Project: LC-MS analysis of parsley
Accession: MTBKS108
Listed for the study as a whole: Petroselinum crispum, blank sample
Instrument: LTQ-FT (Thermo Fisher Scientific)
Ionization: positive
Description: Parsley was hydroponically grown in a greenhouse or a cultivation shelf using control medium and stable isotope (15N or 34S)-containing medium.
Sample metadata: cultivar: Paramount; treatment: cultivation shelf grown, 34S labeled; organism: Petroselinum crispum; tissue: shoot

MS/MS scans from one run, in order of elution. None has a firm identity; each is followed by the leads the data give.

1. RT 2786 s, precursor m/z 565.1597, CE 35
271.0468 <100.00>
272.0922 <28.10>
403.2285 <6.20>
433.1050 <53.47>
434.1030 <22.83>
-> Candidate ion formulas, none certain: C32H25N2O8+ (score 0.14, explains 85%).

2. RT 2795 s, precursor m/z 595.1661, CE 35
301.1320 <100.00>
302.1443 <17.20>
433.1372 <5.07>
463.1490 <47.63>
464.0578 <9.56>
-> Tentative composition C27H31O15+. A better scan would help confirm this. Some main peaks are unassigned, so the spectrum may be mixed.

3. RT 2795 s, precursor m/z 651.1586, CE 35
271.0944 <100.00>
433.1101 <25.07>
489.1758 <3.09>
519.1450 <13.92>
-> Tentative composition C29H31O17+. A better scan would help confirm this.

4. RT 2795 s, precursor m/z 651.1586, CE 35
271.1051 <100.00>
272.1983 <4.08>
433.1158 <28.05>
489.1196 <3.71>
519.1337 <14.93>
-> Tentative composition C29H31O17+. A better scan would help confirm this. Some main peaks are unassigned, so the spectrum may be mixed.

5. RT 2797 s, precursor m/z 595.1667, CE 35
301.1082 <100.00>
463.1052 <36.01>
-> Tentative composition C27H31O15+. (p = 0.60).
Assigned peaks: 301.1082 C17H17O5+

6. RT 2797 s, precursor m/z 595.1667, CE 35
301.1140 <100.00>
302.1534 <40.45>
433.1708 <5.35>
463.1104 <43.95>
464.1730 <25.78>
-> Tentative composition C27H31O15+. (p = 0.58).
Assigned peaks: 301.1140 C10H21O10+ | 463.1104 C18H23O14+

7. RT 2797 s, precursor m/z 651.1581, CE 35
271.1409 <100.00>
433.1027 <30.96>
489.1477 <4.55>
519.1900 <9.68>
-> Tentative composition C29H31O17+. A better scan would help confirm this.

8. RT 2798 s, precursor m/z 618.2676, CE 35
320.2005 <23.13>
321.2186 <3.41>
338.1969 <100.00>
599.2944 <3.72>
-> Candidate ion formulas, none certain: C28H45NO12P+ (score 0.88, explains 75%). Under C28H45NO12P+: fragments: 338.1969 C18H28NO5+, 320.2005 C22H26NO+.

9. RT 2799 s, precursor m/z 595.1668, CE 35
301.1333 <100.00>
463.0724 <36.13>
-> The ion is C27H31O15+. A better scan would help confirm this. Some main peaks are unassigned, so the spectrum may be mixed.

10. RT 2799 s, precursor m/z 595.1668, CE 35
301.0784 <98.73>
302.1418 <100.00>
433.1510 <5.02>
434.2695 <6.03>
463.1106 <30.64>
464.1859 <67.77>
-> The ion is C27H31O15+. A better scan would help confirm this. Some main peaks are unassigned, so the spectrum may be mixed.

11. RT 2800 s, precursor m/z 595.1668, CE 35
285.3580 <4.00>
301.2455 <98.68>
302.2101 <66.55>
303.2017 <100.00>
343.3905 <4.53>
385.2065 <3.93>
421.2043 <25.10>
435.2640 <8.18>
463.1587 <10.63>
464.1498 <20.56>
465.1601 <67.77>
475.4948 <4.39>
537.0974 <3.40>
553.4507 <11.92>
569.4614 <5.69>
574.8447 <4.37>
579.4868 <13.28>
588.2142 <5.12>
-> The ion is C27H31O15+. A better scan would help confirm this. Some main peaks are unassigned, so the spectrum may be mixed.

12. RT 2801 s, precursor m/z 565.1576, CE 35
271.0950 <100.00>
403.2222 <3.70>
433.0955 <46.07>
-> Tentative composition C26H29O14+. A better scan would help confirm this.

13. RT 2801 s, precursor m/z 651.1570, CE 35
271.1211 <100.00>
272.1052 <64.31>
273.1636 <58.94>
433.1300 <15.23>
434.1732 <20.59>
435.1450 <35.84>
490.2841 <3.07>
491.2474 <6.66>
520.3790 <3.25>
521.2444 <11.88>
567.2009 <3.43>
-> Tentative composition C29H31O17+. A better scan would help confirm this. (p = 0.79).
Ranked candidates: O=C(O)CC(=O)OCC1OC(Oc2cc3c(O)cc(O)cc3[o+]c2-c2ccc(O)cc2)C(OC2OCC(O)C(O)C2O)C(O)C1O as [M]+ 11% | Malonylapiin, O=C(O)CC(=O)OCC1OC(Oc2cc(O)c3c(=O)cc(-c4ccc(O)cc4)oc3c2)C(OC2OCC(O)(CO)C2O)C(O)C1O as [M+H]+ 4% | other 85%
Assigned peaks: 272.1052 C16H16O4+• | 273.1636 C21H21+ | 433.1300 C25H21O7+ | 434.1732 C26H26O6+• | 435.1450 C25H23O7+

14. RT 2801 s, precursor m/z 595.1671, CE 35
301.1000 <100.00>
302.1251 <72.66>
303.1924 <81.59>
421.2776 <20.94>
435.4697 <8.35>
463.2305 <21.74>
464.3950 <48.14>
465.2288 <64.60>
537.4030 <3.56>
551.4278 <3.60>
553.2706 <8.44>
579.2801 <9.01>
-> The ion is C27H31O15+. A better scan would help confirm this. Some main peaks are unassigned, so the spectrum may be mixed.

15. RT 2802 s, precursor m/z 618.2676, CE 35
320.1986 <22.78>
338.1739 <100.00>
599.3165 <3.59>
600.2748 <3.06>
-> Candidate ion formulas, none certain: C33H41NNaO9+ (score 0.23, explains 77%).

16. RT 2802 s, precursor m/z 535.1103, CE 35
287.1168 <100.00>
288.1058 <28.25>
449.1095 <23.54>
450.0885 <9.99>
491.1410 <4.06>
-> Precursor loses C3H2O3 to 449.1095.
